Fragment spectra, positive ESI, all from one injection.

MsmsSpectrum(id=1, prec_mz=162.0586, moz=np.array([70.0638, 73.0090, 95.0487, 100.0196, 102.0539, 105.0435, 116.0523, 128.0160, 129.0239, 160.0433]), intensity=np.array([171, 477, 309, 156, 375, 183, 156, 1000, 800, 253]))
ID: Best ion formula, uncertain: C6H12NO2S+. This spectrum alone may not be enough to confirm it. Estimated probability 0.79. Observed at 0.3 min.
Peak formulas, by exact mass: 95.0487 = C6H7O+ (loss of H5NOS); 102.0539 = C4H8NO2+ (loss of C2H4S); 116.0523 = C5H10NS+ (loss of CH2O2); 128.0160 = C5H6NOS+ (loss of CH6O)

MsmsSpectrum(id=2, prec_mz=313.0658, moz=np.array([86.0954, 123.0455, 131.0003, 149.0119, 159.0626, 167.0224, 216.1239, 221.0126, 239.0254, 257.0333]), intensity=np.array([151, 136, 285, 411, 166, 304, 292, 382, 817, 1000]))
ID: Fragments with one fitting formula: 86.0954 C5H12N+. Often a marker: 86.0954 (leucine or isoleucine immonium); isomers are possible. Observed at 1.5 min.

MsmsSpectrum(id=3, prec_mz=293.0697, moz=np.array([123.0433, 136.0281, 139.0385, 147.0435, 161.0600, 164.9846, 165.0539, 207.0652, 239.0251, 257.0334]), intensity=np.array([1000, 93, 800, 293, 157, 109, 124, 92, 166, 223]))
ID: Reads as calcium adduct ion (CaC14H16NO2Na+). Estimated probability 0.55. Observed at 1.6 min.

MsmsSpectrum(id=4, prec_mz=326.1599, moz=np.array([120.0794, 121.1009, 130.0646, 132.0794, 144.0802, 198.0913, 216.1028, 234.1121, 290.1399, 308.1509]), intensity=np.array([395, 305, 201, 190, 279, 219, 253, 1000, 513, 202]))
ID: Fragments with one fitting formula: 144.0802 C10H10N+, 130.0646 C9H8N+, 121.1009 C9H13+. Often a marker: 130.0646 (indole methylene); isomers are possible. Observed at 3.0 min.

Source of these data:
Source: Malus domestica
Acquired on: maXis
Study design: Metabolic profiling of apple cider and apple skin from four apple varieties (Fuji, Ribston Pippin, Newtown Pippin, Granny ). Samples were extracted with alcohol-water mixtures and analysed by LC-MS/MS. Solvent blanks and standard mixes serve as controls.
Sample metadata: method: maXis Impact HD, C18, positive; extract: ethanol-water (9:1); strain: Newtown Pippin; material: apple cider
